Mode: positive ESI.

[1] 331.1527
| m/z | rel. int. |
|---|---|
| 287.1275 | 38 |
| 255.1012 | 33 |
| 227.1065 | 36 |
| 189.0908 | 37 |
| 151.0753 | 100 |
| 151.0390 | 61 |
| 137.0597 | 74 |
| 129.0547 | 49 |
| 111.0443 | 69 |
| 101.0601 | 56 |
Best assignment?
Ion C19H23O5+, likely [M+H]+ of C19H22O5; structure open. Estimated probability 0.86. Retention 2.5 min.
Fragment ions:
- m/z 101.0601 C5H9O2+
- m/z 111.0443 C6H7O2+
- m/z 129.0547 C6H9O3+
- m/z 137.0597 C8H9O2+
- m/z 151.0390 C8H7O3+
- m/z 151.0753 C9H11O2+
- m/z 189.0908 C12H13O2+
- m/z 227.1065 C15H15O2+
- m/z 255.1012 C16H15O3+
- m/z 287.1275 C17H19O4+

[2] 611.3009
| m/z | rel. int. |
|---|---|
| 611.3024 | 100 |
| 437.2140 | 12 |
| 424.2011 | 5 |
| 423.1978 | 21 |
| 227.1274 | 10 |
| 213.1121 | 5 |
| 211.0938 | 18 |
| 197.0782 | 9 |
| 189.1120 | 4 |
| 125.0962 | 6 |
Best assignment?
Tentative composition C29H48NaO12+. Retention 4.8 min.
Fragment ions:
- m/z 189.1120 C9H17O4+
- m/z 197.0782 C8H14NaO4+
- m/z 211.0938 C9H16NaO4+
- m/z 213.1121 C11H17O4+
- m/z 227.1274 C12H19O4+
- m/z 423.1978 C20H32NaO8+
- m/z 437.2140 C21H34NaO8+
- m/z 611.3024 C29H48NaO12+ (precursor)

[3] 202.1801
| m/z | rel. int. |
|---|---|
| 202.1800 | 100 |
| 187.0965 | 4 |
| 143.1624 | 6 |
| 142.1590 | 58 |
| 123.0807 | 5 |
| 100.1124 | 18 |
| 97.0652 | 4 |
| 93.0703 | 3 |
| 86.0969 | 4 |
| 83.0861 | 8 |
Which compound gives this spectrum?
Ion C11H24NO2+, likely [M+H]+ of C11H23NO2; structure open. Estimated probability 0.90. Retention 1.9 min.
Fragment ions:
- m/z 83.0861 C6H11+
- m/z 86.0969 C5H12N+
- m/z 93.0703 C7H9+
- m/z 97.0652 C6H9O+
- m/z 100.1124 C6H14N+
- m/z 142.1590 C9H20N+
- m/z 202.1800 C11H24NO2+ (precursor)

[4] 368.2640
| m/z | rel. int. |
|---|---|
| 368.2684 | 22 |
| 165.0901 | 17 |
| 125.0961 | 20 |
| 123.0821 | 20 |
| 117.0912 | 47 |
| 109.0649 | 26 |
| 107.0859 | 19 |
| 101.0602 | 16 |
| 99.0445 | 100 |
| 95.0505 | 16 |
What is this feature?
Tentative composition C17H38NO7+. The call may need more than this one scan. Estimated probability 0.72. Retention 3.2 min.
Fragment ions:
- m/z 99.0445 C5H7O2+
- m/z 101.0602 C5H9O2+
- m/z 107.0859 C8H11+
- m/z 109.0649 C7H9O+
- m/z 117.0912 C6H13O2+
- m/z 165.0901 C10H13O2+
- m/z 368.2684 C17H38NO7+ (precursor)
Candidates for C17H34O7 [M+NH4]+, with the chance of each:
- CCCCOCCOCCOCCOCCOCCC(=O)OCC: 0.20
- CCCCCCOCCOCCOCCOCCOCC(=O)OC: 0.13
- something else: 0.67

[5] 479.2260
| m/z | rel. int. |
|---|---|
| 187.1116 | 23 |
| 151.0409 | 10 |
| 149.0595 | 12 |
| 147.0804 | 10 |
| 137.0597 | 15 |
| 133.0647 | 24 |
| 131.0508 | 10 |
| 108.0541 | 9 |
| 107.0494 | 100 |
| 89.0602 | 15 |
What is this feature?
[M+H]+ of C25H34O9; a weak lead is OCC1OC(OC(CCc2ccc(O)cc2)CC(O)CCc2ccc(O)cc2)C(O)C(O)C1O or something close to it. Estimated probability 0.51. Retention 2.9 min.
Fragment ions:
- m/z 89.0602 C4H9O2+
- m/z 107.0494 C7H7O+
- m/z 133.0647 C9H9O+
- m/z 137.0597 C8H9O2+
- m/z 147.0804 C10H11O+
- m/z 149.0595 C9H9O2+
- m/z 187.1116 C13H15O+
Candidates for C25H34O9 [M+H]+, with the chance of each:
- OCC1OC(OC(CCc2ccc(O)cc2)CC(O)CCc2ccc(O)cc2)C(O)C(O)C1O: 0.19
- something else: 0.81

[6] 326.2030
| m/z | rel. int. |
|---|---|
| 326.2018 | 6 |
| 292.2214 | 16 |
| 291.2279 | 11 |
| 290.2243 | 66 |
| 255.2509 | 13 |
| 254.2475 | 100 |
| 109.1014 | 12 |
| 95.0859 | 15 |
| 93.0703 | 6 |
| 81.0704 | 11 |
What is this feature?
Fragments with one fitting formula: 109.1014 C8H13+, 95.0859 C7H11+, 93.0703 C7H9+, 81.0704 C6H9+. Retention 5.0 min.

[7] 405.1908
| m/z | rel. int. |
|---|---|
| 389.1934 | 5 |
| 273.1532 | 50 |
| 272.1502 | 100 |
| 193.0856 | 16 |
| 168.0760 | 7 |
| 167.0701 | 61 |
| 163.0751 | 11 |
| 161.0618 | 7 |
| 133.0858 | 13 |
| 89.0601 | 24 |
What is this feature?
Tentative composition C22H29O7+. Retention 2.8 min.

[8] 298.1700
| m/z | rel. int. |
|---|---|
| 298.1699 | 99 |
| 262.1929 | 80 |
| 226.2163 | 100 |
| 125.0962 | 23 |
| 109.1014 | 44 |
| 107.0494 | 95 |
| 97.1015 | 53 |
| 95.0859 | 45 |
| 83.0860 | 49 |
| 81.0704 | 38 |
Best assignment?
Precursor loses HCl to 262.1929. Fragments with one fitting formula: 109.1014 C8H13+, 107.0494 C7H7O+, 97.1015 C7H13+, 95.0859 C7H11+, 83.0860 C6H11+, 81.0704 C6H9+. Retention 4.7 min.

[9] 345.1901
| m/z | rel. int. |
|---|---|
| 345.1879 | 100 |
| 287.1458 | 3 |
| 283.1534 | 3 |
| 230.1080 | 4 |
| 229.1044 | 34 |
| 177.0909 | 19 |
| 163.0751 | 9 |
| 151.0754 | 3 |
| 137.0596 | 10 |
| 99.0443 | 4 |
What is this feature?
Fragments with one fitting formula: 99.0443 C5H7O2+. Retention 2.8 min.

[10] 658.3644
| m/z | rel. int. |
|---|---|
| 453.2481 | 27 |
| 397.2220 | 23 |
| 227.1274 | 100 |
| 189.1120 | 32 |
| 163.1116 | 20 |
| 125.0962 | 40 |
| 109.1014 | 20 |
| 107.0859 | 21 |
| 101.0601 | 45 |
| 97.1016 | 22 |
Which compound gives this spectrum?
Fragments with one fitting formula: 163.1116 C11H15O+, 109.1014 C8H13+, 107.0859 C8H11+, 101.0601 C5H9O2+, 97.1016 C7H13+. Retention 5.1 min.

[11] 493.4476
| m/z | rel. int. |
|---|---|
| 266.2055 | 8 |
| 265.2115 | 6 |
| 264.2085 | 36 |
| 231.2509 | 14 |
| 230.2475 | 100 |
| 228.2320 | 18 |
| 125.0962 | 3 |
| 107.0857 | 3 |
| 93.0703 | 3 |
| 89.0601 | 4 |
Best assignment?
Formula candidates: C29H57N4O2+ (76% of fragment height). Retention 4.7 min.

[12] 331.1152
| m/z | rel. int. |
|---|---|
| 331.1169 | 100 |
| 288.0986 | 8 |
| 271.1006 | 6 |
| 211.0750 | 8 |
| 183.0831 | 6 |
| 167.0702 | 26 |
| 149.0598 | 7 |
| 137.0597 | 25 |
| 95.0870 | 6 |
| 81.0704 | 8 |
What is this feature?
Fragments with one fitting formula: 81.0704 C6H9+. Formula candidates: C16H20NaO6+ (65% of fragment height). Retention 4.0 min.

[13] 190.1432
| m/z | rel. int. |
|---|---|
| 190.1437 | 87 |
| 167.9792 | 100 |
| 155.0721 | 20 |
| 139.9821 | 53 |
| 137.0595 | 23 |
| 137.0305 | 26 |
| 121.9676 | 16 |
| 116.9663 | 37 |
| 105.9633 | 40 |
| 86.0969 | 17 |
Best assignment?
Tentative composition C9H20NO3+. The call may need more than this one scan. Much of the strong signal is not assigned to this ion. Retention 0.7 min.

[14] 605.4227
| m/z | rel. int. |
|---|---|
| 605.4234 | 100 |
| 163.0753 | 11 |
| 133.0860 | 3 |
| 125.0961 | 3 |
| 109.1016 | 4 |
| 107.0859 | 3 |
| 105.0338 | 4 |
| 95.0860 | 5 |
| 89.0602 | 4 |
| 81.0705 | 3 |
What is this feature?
Likely Polidocanol, CCCCCCCCCCCCOCCOCCOCCOCCOCCOCCOCCOCCOCCO or a close isomer (C30H62O10, [M+Na]+). Another ion of the same compound would help confirm this. Estimated probability 0.71. Retention 5.6 min.
Fragment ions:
- m/z 81.0705 C6H9+
- m/z 89.0602 C4H9O2+
- m/z 95.0860 C7H11+
- m/z 105.0338 C7H5O+
- m/z 107.0859 C8H11+
- m/z 109.1016 C8H13+
- m/z 133.0860 C6H13O3+
- m/z 163.0753 C10H11O2+
- m/z 605.4234 C30H62NaO10+ (precursor)

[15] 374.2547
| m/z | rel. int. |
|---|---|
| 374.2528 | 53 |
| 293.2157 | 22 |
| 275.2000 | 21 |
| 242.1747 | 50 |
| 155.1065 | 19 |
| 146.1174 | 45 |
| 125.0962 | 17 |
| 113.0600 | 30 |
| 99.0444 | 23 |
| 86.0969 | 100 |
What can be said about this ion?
Tentative composition C19H36NO6+. This scan alone may not settle the call. Estimated probability 0.87. Retention 3.1 min.
Fragment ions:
- m/z 99.0444 C5H7O2+
- m/z 113.0600 C6H9O2+
- m/z 155.1065 C9H15O2+
- m/z 242.1747 C13H24NO3+
- m/z 275.2000 C18H27O2+
- m/z 374.2528 C19H36NO6+ (precursor)

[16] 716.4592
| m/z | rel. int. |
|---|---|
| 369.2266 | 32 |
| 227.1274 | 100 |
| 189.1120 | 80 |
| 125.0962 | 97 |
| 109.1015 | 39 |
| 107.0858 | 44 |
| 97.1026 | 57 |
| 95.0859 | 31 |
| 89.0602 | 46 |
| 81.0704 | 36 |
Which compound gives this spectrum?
Fragments with one fitting formula: 109.1015 C8H13+, 107.0858 C8H11+, 95.0859 C7H11+, 89.0602 C4H9O2+, 81.0704 C6H9+. Formula candidates: C37H66NO12+ (86% of fragment height). Retention 5.2 min.

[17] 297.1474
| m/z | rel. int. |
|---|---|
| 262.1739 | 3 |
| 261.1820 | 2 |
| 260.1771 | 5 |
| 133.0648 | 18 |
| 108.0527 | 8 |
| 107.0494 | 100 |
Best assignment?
Ion C19H21O3+, likely [M+H]+ of C19H20O3; structure open. Estimated probability 0.86. Retention 4.2 min.
Fragment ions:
- m/z 107.0494 C7H7O+
- m/z 133.0648 C9H9O+
Candidates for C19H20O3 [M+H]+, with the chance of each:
- Platyphyllenone, O=C(C=CCCc1ccc(O)cc1)CCc1ccc(O)cc1: 0.37
- something else: 0.63

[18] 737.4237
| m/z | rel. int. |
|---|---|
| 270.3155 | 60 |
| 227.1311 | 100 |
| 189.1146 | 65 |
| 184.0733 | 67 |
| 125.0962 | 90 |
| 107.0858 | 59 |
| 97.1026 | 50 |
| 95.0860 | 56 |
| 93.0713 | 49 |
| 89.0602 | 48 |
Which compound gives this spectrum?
Fragments with one fitting formula: 107.0858 C8H11+, 95.0860 C7H11+, 89.0602 C4H9O2+. Retention 5.1 min.

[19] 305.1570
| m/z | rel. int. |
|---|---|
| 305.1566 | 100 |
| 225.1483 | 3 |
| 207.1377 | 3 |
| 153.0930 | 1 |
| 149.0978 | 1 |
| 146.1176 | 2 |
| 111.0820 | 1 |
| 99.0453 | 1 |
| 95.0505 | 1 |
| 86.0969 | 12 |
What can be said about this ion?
Fragments with one fitting formula: 146.1176 C7H16NO2+, 86.0969 C5H12N+. Retention 1.4 min.

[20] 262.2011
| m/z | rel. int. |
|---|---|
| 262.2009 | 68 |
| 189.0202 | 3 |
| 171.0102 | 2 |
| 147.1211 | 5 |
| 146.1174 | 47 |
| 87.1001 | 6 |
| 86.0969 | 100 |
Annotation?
Ion C13H28NO4+, likely [M+H]+ of C13H27NO4; structure open. Estimated probability 0.80. Retention 0.7 min.
Fragment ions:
- m/z 86.0969 C5H12N+
- m/z 146.1174 C7H16NO2+
- m/z 262.2009 C13H28NO4+ (precursor)

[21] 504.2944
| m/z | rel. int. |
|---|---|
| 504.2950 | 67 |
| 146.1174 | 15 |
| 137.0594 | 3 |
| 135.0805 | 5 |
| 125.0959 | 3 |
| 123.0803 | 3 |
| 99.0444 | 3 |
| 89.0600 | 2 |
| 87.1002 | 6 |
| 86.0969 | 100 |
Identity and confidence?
Fragments with one fitting formula: 146.1174 C7H16NO2+, 135.0805 C9H11O+, 86.0969 C5H12N+. Formula candidates: C28H42NO7+ (91% of fragment height). Retention 3.4 min.

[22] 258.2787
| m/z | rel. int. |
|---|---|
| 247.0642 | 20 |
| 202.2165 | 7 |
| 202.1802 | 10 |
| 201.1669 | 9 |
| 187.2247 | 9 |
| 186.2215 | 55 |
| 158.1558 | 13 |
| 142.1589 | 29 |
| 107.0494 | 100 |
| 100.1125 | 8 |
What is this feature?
Formula candidates: C16H36NO+ (57% of fragment height). The first would be C16H35NO as [M+H]+. If C16H36NO+: fragments: 202.2165 C12H28NO+, 186.2215 C12H28N+, 142.1589 C9H20N+, 100.1125 C6H14N+. Retention 2.9 min.

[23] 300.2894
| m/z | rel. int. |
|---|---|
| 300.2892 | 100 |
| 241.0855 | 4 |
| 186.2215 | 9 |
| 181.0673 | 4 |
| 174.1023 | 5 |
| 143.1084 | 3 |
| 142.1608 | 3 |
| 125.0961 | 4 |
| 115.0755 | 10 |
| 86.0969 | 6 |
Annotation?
Ion C18H38NO2+, likely [M+H]+ of C18H37NO2; structure open. Retention 3.4 min.

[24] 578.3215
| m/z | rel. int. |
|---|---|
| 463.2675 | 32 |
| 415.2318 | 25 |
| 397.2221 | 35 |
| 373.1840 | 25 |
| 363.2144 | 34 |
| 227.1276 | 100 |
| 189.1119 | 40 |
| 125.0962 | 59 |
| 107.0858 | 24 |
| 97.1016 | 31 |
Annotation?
Fragments with one fitting formula: 107.0858 C8H11+, 97.1016 C7H13+. Retention 4.5 min.

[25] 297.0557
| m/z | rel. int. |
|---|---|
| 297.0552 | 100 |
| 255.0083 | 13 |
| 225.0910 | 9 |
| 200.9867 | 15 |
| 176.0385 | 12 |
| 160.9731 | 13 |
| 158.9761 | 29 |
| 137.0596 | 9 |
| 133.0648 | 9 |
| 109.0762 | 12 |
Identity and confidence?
[M+H]+ of C14H14Cl2N2O, probably imazalil, C=CCOC(Cn1ccnc1)c1ccc(Cl)cc1Cl. Estimated probability 0.87. Retention 3.7 min.
Fragment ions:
- m/z 109.0762 C6H9N2+
- m/z 133.0648 C9H9O+
- m/z 158.9761 C7H5Cl2+
- m/z 176.0385 C11H9Cl+•
- m/z 200.9867 C9H7Cl2O+
- m/z 255.0083 C11H9Cl2N2O+
- m/z 297.0552 C14H15Cl2N2O+ (precursor)
Candidates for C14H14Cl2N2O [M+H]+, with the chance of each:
- imazalil, C=CCOC(Cn1ccnc1)c1ccc(Cl)cc1Cl: 0.87
- something else: 0.13

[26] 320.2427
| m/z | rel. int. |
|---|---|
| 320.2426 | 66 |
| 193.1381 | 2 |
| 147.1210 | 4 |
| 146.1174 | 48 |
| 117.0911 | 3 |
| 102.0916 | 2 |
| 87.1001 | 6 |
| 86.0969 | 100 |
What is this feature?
Fragments with one fitting formula: 146.1174 C7H16NO2+, 86.0969 C5H12N+. Formula candidates: C16H34NO5+ (75% of fragment height). Retention 2.1 min.

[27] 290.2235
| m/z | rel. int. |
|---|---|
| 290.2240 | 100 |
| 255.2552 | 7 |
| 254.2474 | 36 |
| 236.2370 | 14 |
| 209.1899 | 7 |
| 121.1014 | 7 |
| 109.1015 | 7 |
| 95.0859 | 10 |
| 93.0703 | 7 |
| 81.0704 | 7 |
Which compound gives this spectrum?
Precursor loses HCl to 254.2474. Fragments with one fitting formula: 121.1014 C9H13+, 109.1015 C8H13+, 95.0859 C7H11+, 93.0703 C7H9+, 81.0704 C6H9+. Retention 4.7 min.

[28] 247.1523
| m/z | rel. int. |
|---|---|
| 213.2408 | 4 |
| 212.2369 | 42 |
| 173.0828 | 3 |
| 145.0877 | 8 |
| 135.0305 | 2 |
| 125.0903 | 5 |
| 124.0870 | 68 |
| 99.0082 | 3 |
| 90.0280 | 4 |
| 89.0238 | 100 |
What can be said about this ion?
Fragments with one fitting formula: 124.0870 C6H10N3+. Retention 4.6 min.

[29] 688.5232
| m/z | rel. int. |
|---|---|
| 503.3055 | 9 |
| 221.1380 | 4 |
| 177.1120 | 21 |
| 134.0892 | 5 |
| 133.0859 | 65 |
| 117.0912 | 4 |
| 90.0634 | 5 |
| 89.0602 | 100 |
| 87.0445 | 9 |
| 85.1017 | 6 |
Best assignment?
Ion C34H74NO12+, likely [M+NH4]+ of C34H70O12; structure open. Estimated probability 0.87. Retention 5.5 min.
Fragment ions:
- m/z 85.1017 C6H13+
- m/z 87.0445 C4H7O2+
- m/z 89.0602 C4H9O2+
- m/z 133.0859 C6H13O3+
- m/z 177.1120 C8H17O4+
- m/z 503.3055 C22H47O12+
Candidates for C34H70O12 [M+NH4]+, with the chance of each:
- CCCCCCCCCCCCOCCOCCOCCOCCOCCOCCOCCOCCOCCOCCOCCO: 0.36
- CCCCCCCCCCC(C)OCCOCCOCCOCCOCCOCCOCCOCCOCCOCCOCCO (in silico): 0.04
- something else: 0.60

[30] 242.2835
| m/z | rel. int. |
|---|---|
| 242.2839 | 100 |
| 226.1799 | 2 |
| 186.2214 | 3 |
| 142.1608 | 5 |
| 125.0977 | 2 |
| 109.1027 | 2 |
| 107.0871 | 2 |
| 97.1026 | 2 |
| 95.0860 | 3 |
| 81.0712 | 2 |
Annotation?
Composition C16H36N+; not identified further. This scan alone may not settle the call. Retention 5.0 min.

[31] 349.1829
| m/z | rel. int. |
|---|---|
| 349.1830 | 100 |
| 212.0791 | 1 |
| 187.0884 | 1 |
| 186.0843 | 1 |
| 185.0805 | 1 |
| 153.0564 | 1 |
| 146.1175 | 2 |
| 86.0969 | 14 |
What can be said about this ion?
Fragments with one fitting formula: 146.1175 C7H16NO2+, 86.0969 C5H12N+. Retention 1.9 min.

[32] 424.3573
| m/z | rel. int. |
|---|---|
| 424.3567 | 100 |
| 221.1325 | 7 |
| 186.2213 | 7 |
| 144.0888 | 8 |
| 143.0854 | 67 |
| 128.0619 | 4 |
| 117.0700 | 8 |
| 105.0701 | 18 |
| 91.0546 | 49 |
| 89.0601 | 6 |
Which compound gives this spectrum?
Formula candidates: C29H46NO+ (81% of fragment height). The first would be C29H45NO as [M+H]+. If C29H46NO+: main product ions: 221.1325 C17H17+, 186.2213 C12H28N+, 143.0854 C11H11+, 117.0700 C9H9+, 105.0701 C8H9+, 91.0546 C7H7+. Retention 5.0 min.

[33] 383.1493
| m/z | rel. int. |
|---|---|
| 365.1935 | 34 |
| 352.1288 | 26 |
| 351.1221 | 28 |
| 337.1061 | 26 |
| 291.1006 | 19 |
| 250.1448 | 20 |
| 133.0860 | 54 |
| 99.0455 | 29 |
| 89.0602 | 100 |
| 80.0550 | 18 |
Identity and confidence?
Ion C22H23O6+, likely [M+H]+ of C22H22O6; structure open. Estimated probability 0.88. Retention 2.7 min.
Fragment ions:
- m/z 337.1061 C20H17O5+
- m/z 351.1221 C21H19O5+

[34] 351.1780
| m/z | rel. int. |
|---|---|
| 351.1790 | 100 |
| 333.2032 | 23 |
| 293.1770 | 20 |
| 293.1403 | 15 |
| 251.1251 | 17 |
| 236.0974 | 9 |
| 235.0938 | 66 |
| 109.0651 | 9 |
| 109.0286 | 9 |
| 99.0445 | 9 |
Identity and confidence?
Fragments with one fitting formula: 109.0651 C7H9O+, 109.0286 C6H5O2+, 99.0445 C5H7O2+. Retention 3.0 min.

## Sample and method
Source given for the study: environmental samples
Acquired on: Q Exactive
Preparation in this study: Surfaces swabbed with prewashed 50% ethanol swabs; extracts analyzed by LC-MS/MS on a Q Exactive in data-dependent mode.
Study design: Samples were analyzed by untargeted data-dependent MS/MS to profile the chemicals of the indoor habitat. The runs include blanks and a QC, and no treatment comparison is designed.
Sample metadata: material: surface swab; extract: 50% ethanol swab; setting: roommates apartment
Study: MS Human Habitat Group 4
Accession: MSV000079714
